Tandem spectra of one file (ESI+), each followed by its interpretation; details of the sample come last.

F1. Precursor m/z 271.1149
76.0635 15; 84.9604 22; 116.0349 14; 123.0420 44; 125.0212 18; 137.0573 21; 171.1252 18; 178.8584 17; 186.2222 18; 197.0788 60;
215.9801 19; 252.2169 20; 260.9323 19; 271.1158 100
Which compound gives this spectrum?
Tentative composition C11H20NaO6+. This spectrum alone may not be enough to confirm it.

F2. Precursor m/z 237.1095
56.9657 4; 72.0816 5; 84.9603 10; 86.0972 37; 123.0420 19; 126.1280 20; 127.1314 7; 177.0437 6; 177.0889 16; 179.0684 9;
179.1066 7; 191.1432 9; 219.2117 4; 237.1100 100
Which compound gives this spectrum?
Losses from the precursor: C2H4O2 to 177.0889. Formula: undetermined. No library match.

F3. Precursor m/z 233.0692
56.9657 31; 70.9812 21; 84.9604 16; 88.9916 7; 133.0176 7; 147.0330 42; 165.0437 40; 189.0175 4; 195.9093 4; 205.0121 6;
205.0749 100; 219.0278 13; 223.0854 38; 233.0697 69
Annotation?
Probably not a sample metabolite as such: calcium adduct ion, CaC8H17O5+. Estimated probability 0.61.

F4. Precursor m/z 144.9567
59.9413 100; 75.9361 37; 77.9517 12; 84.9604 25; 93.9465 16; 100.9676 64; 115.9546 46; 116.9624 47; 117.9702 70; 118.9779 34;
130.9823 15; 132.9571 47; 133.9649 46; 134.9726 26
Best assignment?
Reads as inorganic or metal-containing ion. Estimated probability 0.80.

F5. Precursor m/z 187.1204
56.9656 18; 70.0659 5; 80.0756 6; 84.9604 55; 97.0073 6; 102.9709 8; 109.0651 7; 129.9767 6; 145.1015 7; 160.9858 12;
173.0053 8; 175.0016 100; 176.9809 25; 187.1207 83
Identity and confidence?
Formula: undetermined. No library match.

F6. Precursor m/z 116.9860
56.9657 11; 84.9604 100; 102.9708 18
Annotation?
Reads as inorganic or metal-containing ion. Estimated probability 0.80.

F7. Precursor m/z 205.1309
78.9869 3; 84.9604 19; 101.0797 3; 138.1386 3; 149.0234 7; 173.8738 3; 175.0012 4; 177.0438 7; 178.1205 62 C9H17NNaO+; 190.9967 17;
191.9962 3; 195.0539 8; 196.1315 3; 205.1314 100 C10H18N2NaO+ precursor
Best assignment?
Tentative composition C10H18N2NaO+. Estimated probability 0.68.

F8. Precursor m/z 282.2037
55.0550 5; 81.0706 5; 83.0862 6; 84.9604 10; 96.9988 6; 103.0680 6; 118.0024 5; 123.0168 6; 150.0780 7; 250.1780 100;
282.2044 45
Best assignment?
Losses from the precursor: CH4O to 250.1780. Low-mass fragments fit 150.0780 C6H8N5+, 83.0862 C6H11+. Ranked ion formulas (unconfirmed): C12H24N7O+, score 0.08. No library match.

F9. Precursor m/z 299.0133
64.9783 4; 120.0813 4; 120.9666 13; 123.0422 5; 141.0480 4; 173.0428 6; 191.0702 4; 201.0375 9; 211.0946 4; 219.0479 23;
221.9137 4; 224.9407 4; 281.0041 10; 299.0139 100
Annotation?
Losses from the precursor: H2O to 281.0041, HPO3 to 219.0479, H3PO4 to 201.0375. Formula: undetermined. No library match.

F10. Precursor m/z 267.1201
52.0447 4; 53.0717 4; 72.0816 7; 84.9603 8; 104.0704 5; 123.0418 8 C5H8NaO2+; 131.1051 5; 153.8135 4; 179.1043 9 C9H16NaO2+; 184.8540 5;
193.0832 6 C9H14NaO3+; 209.0784 26 C9H14NaO4+; 249.1107 6 C12H18NaO4+; 267.1205 100 C12H20NaO5+ precursor
Which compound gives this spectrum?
Tentative composition C12H20NaO5+. This spectrum alone may not be enough to confirm it. Estimated probability 0.79.

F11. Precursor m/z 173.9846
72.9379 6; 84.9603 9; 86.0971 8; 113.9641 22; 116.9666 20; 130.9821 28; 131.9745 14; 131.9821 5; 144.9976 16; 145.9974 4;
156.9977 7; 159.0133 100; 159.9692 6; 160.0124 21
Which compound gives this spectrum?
Reads as inorganic or metal-containing ion. Estimated probability 0.80.

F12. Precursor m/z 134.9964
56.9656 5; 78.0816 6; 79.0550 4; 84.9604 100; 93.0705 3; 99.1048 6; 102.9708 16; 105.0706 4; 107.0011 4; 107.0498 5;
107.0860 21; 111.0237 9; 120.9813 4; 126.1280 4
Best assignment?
Reads as inorganic or metal-containing ion. Estimated probability 0.80.

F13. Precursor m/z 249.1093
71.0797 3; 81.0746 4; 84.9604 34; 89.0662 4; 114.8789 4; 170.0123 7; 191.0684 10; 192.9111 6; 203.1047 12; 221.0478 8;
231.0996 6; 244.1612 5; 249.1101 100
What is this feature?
Tentative composition C12H18NaO4+. This spectrum alone may not be enough to confirm it.

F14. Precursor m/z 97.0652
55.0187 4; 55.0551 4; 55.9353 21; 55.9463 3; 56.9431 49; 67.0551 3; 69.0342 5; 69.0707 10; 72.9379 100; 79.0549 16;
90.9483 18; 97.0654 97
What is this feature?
Losses from the precursor: H2O to 79.0549, CO to 69.0707. Low-mass fragments fit 79.0549 C6H7+. Formula: undetermined. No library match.

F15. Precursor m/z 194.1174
58.0660 12 C3H8N+; 84.9604 33; 102.9708 7; 107.0495 2; 120.9810 2; 135.0443 45 C8H7O2+; 194.1178 100 C11H16NO2+ precursor
Which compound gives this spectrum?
[M]+ of C11H16NO2; best candidate, uncertain: (4-carboxyphenyl)methyl-trimethylazanium, C[N+](C)(C)Cc1ccc(C(=O)O)cc1. Estimated probability 0.53.
Candidates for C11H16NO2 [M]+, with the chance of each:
  (4-carboxyphenyl)methyl-trimethylazanium, C[N+](C)(C)Cc1ccc(C(=O)O)cc1 0.53
  (3-carboxyphenyl)methyl-trimethylazanium, C[N+](C)(C)Cc1cccc(C(=O)O)c1 0.05
  something else 0.42

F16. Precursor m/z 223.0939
51.0201 4; 54.0698 4; 72.0815 4; 84.9604 13; 123.0807 6 C8H11O+; 163.0734 10 C8H12NaO2+; 165.0887 5 C8H14NaO2+; 191.1048 6; 205.0845 6 C10H14NaO3+; 223.0943 100 C10H16NaO4+ precursor
Annotation?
Tentative composition C10H16NaO4+. Estimated probability 0.83.

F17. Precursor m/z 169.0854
56.9657 20; 79.0548 6 C6H7+; 81.0706 50 C6H9+; 84.9604 44; 95.0861 6 C7H11+; 102.9709 8; 109.0652 100 C7H9O+; 111.0447 31 C6H7O2+; 116.9667 17; 123.0808 53 C8H11O+;
127.0757 18 C7H11O2+; 130.9820 11; 144.9977 7; 169.0858 26 C9H13O3+ precursor
Identity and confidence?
Likely formula C9H12O3 ([M+H]+, ion C9H13O3+). Estimated probability 0.89.
Candidates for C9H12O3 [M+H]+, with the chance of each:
  3-methyl-2-(3-oxobutyl)-2H-furan-5-one, CC(=O)CCC1OC(=O)C=C1C 0.18
  3,5-dimethyl-5-(2-oxopropyl)furan-2-one, CC(=O)CC1(C)C=C(C)C(=O)O1 0.14
  CC(=O)CCC1=C(C)COC1=O (in silico) 0.07
  CC(=O)CC1OC(=O)C(C)=C1C (in silico) 0.03
  something else 0.58

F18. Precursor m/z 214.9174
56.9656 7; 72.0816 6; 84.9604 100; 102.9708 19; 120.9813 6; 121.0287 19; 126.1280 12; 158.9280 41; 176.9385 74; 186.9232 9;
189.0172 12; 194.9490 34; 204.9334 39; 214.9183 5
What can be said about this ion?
Reads as inorganic or metal-containing ion. Estimated probability 0.80.

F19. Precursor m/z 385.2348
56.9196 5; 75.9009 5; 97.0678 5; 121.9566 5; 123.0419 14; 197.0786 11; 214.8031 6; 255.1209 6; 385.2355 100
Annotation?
Tentative composition C22H34NaO4+.

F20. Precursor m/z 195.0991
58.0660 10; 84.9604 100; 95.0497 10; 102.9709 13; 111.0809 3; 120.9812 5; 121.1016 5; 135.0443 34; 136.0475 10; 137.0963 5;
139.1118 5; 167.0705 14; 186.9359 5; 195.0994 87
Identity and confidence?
Tentative composition C9H16NaO3+. This spectrum alone may not be enough to confirm it. Some main peaks are unassigned, so the spectrum may be mixed.

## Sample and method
Mass spectrometer: Q Exactive
Preparation in this study: Chemical standards in a 96-well plate, analysed by LC-MS/MS on a Q Exactive, positive mode (p).
Method: Q Exactive, positive mode, LC-MS/MS
Run type: standard
Project: MSMS-Chooser - GNPS00006
